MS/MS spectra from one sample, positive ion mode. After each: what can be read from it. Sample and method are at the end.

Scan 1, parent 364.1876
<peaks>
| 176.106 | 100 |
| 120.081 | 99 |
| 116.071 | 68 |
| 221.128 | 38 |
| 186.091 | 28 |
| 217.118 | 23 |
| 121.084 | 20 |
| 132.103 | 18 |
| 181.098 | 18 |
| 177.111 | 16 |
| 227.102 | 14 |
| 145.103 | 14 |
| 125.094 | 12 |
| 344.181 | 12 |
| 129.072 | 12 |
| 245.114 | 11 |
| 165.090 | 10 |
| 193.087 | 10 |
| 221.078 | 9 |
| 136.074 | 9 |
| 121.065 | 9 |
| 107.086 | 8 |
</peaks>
Ion formula probably C18H26N3O5+. A better scan would help confirm this. Eluted at 139 s.
Possible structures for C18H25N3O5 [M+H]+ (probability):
- Phe-Thr-Pro, CC(O)C(NC(=O)C(N)Cc1ccccc1)C(=O)N1CCCC1C(=O)O: 33%
- Thr-Phe-Pro, CC(O)C(N)C(=O)NC(Cc1ccccc1)C(=O)N1CCCC1C(=O)O: 7%
- none of these: 60%

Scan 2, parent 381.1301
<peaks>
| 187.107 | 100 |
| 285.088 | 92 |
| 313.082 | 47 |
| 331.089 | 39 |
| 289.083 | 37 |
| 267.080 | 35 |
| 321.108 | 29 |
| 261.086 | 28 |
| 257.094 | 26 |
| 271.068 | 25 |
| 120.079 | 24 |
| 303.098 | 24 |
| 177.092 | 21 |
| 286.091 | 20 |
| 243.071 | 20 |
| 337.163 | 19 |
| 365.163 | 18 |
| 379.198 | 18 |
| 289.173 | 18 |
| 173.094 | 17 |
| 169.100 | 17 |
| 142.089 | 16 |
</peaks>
Precursor loses C2H4O2 to 321.108. Formula: undetermined. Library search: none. Eluted at 166 s.

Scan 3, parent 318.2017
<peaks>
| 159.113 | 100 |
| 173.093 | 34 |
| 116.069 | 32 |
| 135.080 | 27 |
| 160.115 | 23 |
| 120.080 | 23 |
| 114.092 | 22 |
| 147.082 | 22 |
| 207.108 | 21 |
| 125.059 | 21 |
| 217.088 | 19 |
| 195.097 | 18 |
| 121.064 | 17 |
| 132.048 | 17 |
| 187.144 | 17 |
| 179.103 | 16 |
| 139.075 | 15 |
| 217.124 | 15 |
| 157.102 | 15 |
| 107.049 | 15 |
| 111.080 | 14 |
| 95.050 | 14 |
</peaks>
Small ions: 114.092 C6H12NO+, 107.049 C7H7O+. Formula: undetermined. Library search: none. Eluted at 135 s.

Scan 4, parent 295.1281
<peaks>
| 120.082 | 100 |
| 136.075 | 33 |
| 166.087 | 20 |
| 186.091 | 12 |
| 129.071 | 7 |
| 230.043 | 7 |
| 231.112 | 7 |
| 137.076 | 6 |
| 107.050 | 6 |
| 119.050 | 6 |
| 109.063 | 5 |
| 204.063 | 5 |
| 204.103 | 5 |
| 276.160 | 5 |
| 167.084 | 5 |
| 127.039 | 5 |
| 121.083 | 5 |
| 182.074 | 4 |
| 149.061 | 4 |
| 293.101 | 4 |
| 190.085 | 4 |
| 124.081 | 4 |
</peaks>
Precursor loses C5H7NO3 to 166.087. Peaks explained: 186.091 C12H12NO+, 166.087 C9H12NO2+, 136.075 C8H10NO+, 129.071 C10H9+. Ion formula C14H19N2O5+; adduct and structure open. Eluted at 68 s.

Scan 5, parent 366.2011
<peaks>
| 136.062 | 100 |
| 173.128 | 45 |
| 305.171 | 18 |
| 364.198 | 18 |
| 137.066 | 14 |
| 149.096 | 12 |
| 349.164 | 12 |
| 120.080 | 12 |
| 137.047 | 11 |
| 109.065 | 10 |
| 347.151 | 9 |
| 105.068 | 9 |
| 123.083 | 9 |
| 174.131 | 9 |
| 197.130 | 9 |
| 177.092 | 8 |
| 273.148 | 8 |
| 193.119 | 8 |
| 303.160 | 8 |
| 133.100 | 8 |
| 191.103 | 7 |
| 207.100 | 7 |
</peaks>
Small ions: 173.128 C8H17N2O2+, 136.062 C5H6N5+, 120.080 C8H10N+, 109.065 C7H9O+. Formula: undetermined. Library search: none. Eluted at 186 s.

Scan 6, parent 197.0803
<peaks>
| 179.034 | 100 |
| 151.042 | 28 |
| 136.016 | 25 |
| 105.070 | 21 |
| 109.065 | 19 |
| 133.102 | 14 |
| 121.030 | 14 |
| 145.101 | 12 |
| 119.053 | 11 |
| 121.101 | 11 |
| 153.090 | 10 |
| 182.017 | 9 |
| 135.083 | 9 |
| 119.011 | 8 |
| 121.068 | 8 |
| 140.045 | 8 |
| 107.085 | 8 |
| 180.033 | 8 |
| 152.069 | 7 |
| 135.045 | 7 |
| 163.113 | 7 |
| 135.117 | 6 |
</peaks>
Ion formula probably C10H13O4+. Some main peaks are unassigned, so the spectrum may be mixed. Eluted at 134 s.

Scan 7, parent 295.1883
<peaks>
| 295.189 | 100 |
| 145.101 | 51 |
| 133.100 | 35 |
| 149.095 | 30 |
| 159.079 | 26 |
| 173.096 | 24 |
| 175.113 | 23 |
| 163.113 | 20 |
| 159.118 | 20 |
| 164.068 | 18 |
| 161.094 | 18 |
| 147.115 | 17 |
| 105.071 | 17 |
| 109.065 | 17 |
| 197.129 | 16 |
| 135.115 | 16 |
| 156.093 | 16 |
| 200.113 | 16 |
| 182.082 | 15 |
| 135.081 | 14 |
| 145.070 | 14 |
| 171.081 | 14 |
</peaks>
Formula: undetermined. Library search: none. Eluted at 192 s.

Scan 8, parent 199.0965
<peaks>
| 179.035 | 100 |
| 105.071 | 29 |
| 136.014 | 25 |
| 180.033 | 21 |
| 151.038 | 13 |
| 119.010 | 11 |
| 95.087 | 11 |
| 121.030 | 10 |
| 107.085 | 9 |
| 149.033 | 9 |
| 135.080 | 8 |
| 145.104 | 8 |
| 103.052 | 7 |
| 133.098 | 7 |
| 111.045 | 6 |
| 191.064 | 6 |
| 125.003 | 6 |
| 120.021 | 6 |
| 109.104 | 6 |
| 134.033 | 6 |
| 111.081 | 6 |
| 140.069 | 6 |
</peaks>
Ion formula probably C10H15O4+. Some main peaks are unassigned, so the spectrum may be mixed. Eluted at 135 s.

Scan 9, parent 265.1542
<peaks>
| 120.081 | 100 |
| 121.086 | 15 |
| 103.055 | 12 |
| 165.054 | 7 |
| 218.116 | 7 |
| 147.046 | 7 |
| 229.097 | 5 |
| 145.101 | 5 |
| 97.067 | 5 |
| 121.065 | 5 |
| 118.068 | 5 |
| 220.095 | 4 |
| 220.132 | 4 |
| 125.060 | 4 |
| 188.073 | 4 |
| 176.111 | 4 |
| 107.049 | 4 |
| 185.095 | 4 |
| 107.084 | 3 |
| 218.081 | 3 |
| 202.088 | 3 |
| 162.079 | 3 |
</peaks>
Likely formula C14H20N2O3 ([M+H]+, ion C14H21N2O3+). Eluted at 78 s.
Possible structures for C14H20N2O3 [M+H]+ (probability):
- Phenylalanylvaline, CC(C)C(NC(=O)C(N)Cc1ccccc1)C(=O)O: 20%
- none of these: 80%

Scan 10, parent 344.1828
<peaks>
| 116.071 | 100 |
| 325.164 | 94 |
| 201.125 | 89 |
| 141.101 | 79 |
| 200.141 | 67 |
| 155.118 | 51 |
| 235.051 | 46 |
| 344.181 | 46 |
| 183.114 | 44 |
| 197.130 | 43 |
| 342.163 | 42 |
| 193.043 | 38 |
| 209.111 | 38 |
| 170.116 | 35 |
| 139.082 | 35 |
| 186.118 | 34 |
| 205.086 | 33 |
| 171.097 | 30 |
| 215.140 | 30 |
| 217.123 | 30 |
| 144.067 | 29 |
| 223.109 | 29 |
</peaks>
Precursor loses C5H7NO3 to 215.140. Small ions: 155.118 C8H15N2O+. Formula: undetermined. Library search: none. Eluted at 122 s.

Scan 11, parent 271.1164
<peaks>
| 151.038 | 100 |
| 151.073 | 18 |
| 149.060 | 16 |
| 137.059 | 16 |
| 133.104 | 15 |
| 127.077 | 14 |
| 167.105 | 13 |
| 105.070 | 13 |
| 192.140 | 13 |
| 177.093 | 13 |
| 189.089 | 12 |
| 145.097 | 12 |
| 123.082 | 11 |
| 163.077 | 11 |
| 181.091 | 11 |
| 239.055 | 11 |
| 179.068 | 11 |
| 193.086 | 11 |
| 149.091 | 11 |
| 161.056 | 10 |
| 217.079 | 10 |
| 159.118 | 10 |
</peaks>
Ion formula probably C13H19O6+. A better scan would help confirm this. Eluted at 98 s.

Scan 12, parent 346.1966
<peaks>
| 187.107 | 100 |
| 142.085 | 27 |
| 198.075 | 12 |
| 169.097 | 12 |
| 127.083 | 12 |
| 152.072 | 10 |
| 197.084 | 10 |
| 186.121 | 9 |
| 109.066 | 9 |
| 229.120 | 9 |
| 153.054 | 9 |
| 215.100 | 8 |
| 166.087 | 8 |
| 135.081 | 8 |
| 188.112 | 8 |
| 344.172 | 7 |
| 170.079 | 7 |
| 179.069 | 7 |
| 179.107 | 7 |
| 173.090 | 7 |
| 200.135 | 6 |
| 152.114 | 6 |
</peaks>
Likely formula C15H27N3O6 ([M+H]+, ion C15H28N3O6+). A better scan would help confirm this. Eluted at 145 s.

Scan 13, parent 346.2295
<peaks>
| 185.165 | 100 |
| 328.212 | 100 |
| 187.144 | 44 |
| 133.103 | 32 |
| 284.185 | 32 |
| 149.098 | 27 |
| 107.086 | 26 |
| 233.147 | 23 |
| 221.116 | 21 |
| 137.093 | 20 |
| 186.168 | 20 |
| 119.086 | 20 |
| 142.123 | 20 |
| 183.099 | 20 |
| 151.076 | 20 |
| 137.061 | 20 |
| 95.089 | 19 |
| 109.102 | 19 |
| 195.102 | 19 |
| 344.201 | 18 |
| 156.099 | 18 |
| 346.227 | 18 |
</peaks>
Small ions: 119.086 C9H11+, 107.086 C8H11+. Formula: undetermined. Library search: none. Eluted at 179 s.

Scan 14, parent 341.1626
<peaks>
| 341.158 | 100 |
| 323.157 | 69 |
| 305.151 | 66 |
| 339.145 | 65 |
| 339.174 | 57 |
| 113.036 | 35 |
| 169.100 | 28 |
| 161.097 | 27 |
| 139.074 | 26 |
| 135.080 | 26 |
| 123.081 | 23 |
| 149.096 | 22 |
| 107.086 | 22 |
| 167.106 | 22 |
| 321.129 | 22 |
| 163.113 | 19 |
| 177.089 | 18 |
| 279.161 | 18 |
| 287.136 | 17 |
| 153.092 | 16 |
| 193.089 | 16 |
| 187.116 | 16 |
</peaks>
Small ions: 135.080 C9H11O+, 123.081 C8H11O+, 107.086 C8H11+. Formula: undetermined. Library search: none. Eluted at 168 s.

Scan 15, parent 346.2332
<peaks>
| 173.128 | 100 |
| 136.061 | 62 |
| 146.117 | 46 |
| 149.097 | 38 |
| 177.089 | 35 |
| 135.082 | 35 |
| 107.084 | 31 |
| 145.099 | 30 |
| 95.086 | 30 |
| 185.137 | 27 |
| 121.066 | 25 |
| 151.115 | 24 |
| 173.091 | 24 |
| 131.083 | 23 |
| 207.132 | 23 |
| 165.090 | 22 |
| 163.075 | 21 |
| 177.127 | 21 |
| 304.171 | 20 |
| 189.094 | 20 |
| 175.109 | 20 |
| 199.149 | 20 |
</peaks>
Small ions: 173.091 C7H13N2O3+, 121.066 C8H9O+, 95.086 C7H11+. Formula candidates: C16H32N3O5+, score 0.12. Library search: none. Eluted at 202 s.

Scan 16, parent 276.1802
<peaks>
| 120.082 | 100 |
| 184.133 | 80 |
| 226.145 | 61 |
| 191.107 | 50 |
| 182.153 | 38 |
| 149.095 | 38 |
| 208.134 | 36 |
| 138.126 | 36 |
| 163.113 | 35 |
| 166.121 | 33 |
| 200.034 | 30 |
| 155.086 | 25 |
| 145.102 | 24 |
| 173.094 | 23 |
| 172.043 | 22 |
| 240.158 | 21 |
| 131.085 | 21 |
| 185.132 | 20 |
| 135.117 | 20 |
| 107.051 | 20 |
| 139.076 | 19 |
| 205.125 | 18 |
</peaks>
Fragments: 208.134 C12H18NO2+, 191.107 C12H15O2+, 184.133 C10H18NO2+, 149.095 C10H13O+. Ion formula probably C13H26NO5+. Eluted at 172 s.

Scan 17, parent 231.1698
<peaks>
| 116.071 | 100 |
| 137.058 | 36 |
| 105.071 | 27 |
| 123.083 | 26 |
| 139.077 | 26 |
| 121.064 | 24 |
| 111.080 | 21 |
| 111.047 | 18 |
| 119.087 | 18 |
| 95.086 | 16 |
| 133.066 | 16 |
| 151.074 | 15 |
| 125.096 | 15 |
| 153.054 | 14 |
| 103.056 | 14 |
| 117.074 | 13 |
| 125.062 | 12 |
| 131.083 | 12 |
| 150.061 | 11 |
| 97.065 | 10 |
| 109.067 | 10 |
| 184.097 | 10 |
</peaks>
Peaks explained: 125.096 C8H13O+, 121.064 C8H9O+, 116.071 C5H10NO2+, 111.080 C7H11O+, 97.065 C6H9O+, 95.086 C7H11+. Likely formula C11H22N2O3 ([M+H]+, ion C11H23N2O3+). Some main peaks are unassigned, so the spectrum may be mixed. Eluted at 70 s.

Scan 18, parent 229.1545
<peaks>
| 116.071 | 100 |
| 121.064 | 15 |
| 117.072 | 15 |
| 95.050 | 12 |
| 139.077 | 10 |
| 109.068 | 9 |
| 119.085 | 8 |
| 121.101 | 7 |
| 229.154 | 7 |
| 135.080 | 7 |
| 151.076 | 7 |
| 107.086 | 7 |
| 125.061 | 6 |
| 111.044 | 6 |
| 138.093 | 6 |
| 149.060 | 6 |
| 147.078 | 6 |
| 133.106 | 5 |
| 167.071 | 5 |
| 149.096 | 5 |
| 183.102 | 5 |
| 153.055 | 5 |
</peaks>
Fragment formulas: 151.076 C9H11O2+, 135.080 C9H11O+, 119.085 C9H11+, 116.071 C5H10NO2+, 111.044 C6H7O2+, 107.086 C8H11+. Likely formula C11H20N2O3 ([M+H]+, ion C11H21N2O3+). Eluted at 64 s.

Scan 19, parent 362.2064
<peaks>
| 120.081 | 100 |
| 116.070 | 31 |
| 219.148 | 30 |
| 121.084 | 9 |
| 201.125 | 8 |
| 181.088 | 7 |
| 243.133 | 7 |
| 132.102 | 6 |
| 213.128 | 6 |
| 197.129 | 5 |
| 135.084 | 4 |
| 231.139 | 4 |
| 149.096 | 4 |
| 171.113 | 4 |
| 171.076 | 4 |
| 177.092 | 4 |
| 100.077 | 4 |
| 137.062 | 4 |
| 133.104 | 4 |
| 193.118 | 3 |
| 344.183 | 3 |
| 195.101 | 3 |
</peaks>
Assigned ions: 219.148 C13H19N2O+, 120.081 C8H10N+, 116.070 C5H10NO2+. Likely formula C19H27N3O4 ([M+H]+, ion C19H28N3O4+). Eluted at 160 s.
Possible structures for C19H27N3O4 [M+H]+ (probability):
- Phe-Val-Pro, CC(C)C(NC(=O)C(N)Cc1ccccc1)C(=O)N1CCCC1C(=O)O: 29%
- Val-Phe-Pro, CC(C)C(N)C(=O)NC(Cc1ccccc1)C(=O)N1CCCC1C(=O)O: 12%
- none of these: 59%

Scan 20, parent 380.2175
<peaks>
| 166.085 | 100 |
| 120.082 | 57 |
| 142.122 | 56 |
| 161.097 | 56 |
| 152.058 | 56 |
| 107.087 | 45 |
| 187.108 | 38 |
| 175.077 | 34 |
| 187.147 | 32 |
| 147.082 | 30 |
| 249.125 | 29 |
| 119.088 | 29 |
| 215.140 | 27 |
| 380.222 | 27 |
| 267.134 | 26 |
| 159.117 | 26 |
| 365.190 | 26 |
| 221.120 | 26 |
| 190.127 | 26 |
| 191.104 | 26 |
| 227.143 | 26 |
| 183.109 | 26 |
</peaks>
Small ions: 159.117 C12H15+. Formula: undetermined. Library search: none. Eluted at 185 s.

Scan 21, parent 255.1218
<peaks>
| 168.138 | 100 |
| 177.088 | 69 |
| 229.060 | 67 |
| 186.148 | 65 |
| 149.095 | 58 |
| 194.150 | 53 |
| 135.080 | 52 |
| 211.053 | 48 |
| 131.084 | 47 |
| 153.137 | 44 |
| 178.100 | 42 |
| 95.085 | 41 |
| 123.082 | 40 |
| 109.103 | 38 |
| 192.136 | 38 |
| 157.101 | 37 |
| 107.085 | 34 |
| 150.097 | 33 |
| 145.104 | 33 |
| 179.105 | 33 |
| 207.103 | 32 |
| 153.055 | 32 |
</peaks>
Main product ions: 157.101 C12H13+, 135.080 C9H11O+, 107.085 C8H11+, 95.085 C7H11+. Ion formula probably C13H19O5+. Some main peaks are unassigned, so the spectrum may be mixed. Eluted at 189 s.

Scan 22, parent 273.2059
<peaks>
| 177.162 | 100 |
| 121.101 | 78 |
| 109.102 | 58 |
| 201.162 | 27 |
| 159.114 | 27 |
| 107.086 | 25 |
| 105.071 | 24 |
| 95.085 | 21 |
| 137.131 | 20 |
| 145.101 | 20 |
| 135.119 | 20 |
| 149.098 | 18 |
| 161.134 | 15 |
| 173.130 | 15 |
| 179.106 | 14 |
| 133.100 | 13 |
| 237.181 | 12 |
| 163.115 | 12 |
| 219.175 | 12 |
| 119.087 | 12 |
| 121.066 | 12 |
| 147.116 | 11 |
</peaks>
Precursor loses 3 H2O to 219.175. Ion formula probably C15H29O4+. A better scan would help confirm this. Eluted at 197 s.

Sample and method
Sample origin: Atta texana
Instrument: maXis
Setting: fungus garden layer A
Extract: dichloromethane-methanol (2:1)
Material: fungus garden
Method: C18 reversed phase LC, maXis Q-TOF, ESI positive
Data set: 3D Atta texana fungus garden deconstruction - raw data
